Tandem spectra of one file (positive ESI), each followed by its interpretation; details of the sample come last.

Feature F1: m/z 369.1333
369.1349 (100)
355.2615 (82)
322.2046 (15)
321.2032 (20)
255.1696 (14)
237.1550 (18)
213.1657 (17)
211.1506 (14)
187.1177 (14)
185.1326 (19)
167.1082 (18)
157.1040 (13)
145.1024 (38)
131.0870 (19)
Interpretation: Best ion formula, uncertain: C16H26NaO6S+. This ion alone may not settle the call. Observed at 295 s.

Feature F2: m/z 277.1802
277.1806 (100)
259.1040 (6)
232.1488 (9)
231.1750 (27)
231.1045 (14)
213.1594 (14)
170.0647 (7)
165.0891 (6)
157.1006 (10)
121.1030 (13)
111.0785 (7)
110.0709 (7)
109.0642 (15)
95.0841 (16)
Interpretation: C17H25O3+; most likely C17H24O3 as [M+H]+. No structure assigned. Observed at 297 s.

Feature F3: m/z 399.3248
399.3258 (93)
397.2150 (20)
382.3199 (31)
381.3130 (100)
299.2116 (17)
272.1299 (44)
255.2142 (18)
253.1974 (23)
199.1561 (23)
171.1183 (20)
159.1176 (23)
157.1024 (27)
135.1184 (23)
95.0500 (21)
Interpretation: Best ion formula, uncertain: C27H43O2+. Observed at 297 s.

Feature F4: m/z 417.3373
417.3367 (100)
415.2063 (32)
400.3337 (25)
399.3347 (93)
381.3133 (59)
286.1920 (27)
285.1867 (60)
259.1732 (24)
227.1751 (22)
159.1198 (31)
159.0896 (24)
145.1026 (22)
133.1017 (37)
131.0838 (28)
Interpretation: Best ion formula, uncertain: C27H45O3+. Much of the strong signal is not assigned to this ion. Observed at 297 s.

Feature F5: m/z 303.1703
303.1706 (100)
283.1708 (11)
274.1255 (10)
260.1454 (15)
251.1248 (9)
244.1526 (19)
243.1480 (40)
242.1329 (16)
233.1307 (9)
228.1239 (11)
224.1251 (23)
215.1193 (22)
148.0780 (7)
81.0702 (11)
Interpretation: Best ion formula, uncertain: C17H23N2O3+. Observed at 298 s.

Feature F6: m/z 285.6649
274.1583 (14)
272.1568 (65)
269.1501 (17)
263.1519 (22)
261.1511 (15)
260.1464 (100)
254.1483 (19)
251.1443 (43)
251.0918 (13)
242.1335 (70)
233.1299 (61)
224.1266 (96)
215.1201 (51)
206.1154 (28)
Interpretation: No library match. No formula scored well. Observed at 300 s.

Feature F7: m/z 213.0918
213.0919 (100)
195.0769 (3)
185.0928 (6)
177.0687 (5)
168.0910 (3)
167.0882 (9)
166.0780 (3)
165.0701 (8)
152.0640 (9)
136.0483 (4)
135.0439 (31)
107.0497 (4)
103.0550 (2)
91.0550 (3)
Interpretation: C14H13O2+; most likely C14H12O2 as [M+H]+. No structure assigned. Observed at 301 s.
Ranked candidates for C14H12O2 [M+H]+: 0.07 Diphenylacetic acid, O=C(O)C(c1ccccc1)c1ccccc1 | 0.03 4-[(E)-2-phenylethenyl]benzene-1,2-diol, Oc1ccc(C=Cc2ccccc2)cc1O | 0.90 other
Peaks: m/z 91.0550 C7H7+ (C7H6O2 lost) | m/z 103.0550 C8H7+ (C6H6O2 lost) | m/z 107.0497 C7H7O+ (C7H6O lost) | m/z 135.0439 C8H7O2+ (C6H6 lost) | m/z 165.0701 C13H9+ (CH4O2 lost) | m/z 177.0687 C14H9+ (2 H2O lost) | m/z 213.0919 C14H13O2+ precursor

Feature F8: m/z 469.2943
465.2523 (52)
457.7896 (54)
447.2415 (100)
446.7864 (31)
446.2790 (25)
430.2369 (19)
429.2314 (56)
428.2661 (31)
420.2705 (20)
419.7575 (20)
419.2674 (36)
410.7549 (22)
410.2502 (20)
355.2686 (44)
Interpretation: Best ion formula, uncertain: C27H42NaO5+. This ion alone may not settle the call. Much of the strong signal is not assigned to this ion. Observed at 302 s.

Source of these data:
Sample origin: Mus musculus
MS platform: maXis
This injection: time: 5 months; genotype: Cd8a knockout; health: FVB NASH driven HCC, CD8ko; material: feces; method: reverse phase C18, ESI positive, maXis Impact HD; extract: ethanol-water (9:1); strain: FVB; antibiotics: none; treatment: high-fat diet
Data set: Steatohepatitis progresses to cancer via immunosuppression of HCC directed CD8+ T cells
